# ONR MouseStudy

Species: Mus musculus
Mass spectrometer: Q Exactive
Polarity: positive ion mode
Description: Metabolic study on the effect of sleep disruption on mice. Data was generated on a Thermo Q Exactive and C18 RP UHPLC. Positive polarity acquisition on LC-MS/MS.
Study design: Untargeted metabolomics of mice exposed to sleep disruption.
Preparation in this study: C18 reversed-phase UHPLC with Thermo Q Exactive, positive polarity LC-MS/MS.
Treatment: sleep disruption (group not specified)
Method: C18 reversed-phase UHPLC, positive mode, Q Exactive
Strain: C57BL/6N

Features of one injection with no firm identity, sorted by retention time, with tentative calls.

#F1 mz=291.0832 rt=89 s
81.0337 [838] <C5H5O+>
84.9599 [998]
97.0287 [534] <C5H5O2+ (loss of C8H11NaO4)>
107.0493 [787] <C7H7O+ (loss of C6H9NaO5)>
108.0368 [469]
123.0440 [696] <C7H7O2+ (loss of C6H9NaO4)>
133.0639 [491] <C9H9O+ (loss of C4H7NaO5)>
147.0441 [3462] <C9H7O2+ (loss of C4H9NaO4)>
163.0391 [800] <C9H7O3+ (loss of C4H9NaO3)>
163.0740 [502] <C8H12NaO2+ (loss of C5H4O4)>
165.0911 [626] <C10H13O2+ (loss of C3H3NaO4)>
173.7982 [461]
175.0745 [737] <C11H11O2+ (loss of C2H5NaO4)>
209.0485 [485]
219.0650 [453] <C12H11O4+ (loss of CH5NaO2)>
239.0919 [1115] <C12H15O5+ (loss of CHNaO)>
291.0833 [10000] <precursor>
Interpretation: Tentative composition C13H16NaO6+. This ion alone may not settle the call. Confidence 0.78.

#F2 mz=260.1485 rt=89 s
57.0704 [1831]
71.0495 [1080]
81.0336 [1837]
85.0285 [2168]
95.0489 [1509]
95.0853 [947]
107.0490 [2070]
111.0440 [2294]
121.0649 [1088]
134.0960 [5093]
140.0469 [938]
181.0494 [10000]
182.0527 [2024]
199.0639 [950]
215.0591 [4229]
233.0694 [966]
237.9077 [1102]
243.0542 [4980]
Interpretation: Tentative composition C12H22NO5+. Much of the strong signal is not assigned to this ion.

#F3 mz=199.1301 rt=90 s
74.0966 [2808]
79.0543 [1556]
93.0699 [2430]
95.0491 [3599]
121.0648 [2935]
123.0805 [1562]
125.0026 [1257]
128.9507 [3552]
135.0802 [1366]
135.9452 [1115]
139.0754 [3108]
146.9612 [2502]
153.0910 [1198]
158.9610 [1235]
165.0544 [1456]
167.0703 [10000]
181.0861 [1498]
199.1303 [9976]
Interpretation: Fragments with one fitting formula: 74.0966 C4H12N+. No formula scored well. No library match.

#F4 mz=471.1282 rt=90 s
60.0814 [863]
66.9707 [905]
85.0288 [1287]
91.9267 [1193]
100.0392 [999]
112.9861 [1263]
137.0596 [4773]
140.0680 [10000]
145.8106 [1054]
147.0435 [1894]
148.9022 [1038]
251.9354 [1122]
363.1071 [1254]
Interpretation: Tentative composition C22H24NaO10+. A better scan would help confirm this.

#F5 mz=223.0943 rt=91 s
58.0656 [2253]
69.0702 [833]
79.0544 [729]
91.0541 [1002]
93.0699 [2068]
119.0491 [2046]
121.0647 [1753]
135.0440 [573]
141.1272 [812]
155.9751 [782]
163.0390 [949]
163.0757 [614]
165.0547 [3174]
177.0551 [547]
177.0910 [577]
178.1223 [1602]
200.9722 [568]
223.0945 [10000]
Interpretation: Fragments with one fitting formula: 93.0699 C7H9+, 79.0544 C6H7+, 69.0702 C5H9+, 58.0656 C3H8N+. No formula scored well. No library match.

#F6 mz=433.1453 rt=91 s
71.0493 [169]
85.0282 [238] <C4H5O2+>
107.0492 [1124] <C7H7O+>
140.0676 [632]
145.0641 [543] <C10H9O+>
147.0430 [706] <C9H7O2+>
161.0592 [191]
163.0747 [403] <C10H11O2+>
175.0363 [136]
175.0740 [540] <C9H12NaO2+>
187.0751 [143]
205.0472 [5625] <C9H10NaO4+>
206.0491 [624]
217.0854 [578] <C13H13O3+>
266.0757 [1373] <C11H15NaO6+•>
267.0806 [254]
301.1227 [435]
433.1482 [10000] <precursor>
Interpretation: Tentative composition C20H26NaO9+. Confidence 0.66.

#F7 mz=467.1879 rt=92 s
85.0285 [636] <C4H5O2+>
97.0287 [317] <C5H5O2+>
107.0492 [743] <C7H7O+>
115.0387 [244] <C5H7O3+>
121.0646 [299] <C8H9O+>
123.0439 [177] <C7H7O2+>
127.0390 [190] <C6H7O3+>
133.0496 [187] <C5H9O4+>
137.0597 [261] <C8H9O2+>
140.0680 [1170]
149.0231 [302] <C8H5O3+>
153.0179 [1487] <C7H5O4+>
259.0606 [670]
287.1255 [273] <C15H20NaO4+ (loss of C6H12O6)>
305.0643 [291] <C13H14NaO7+ (loss of C8H18O3)>
418.1375 [179]
447.3469 [247]
467.1893 [10000] <precursor>
Interpretation: [M+Na]+ of C21H32O10; a weak lead is dihydrophaseic acid 4-O-glucoside, CC(C=CC1(O)C2(C)COC1(C)CC(OC1OC(CO)C(O)C(O)C1O)C2)=CC(=O)O or something close to it. This ion alone may not settle the call. Confidence 0.59.

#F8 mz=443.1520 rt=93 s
71.0496 [434] <C4H7O+>
85.0284 [859] <C4H5O2+>
91.9290 [280]
97.0285 [354] <C5H5O2+>
101.0956 [284] <C6H13O+>
129.0545 [438] <C6H9O3+>
140.0681 [2181]
170.0390 [189]
185.0423 [244] <C6H10NaO5+>
191.9773 [220]
203.0532 [300] <C6H12NaO6+>
206.0552 [1714] <C9H11NaO4+•>
259.0783 [492] <C9H16NaO7+ (loss of C9H12O4)>
349.1366 [221]
443.1529 [10000] <precursor>
Interpretation: C18H28NaO11+; most likely C18H28O11 as [M+Na]+. No structure assigned. A better scan would help confirm this. Confidence 0.88.
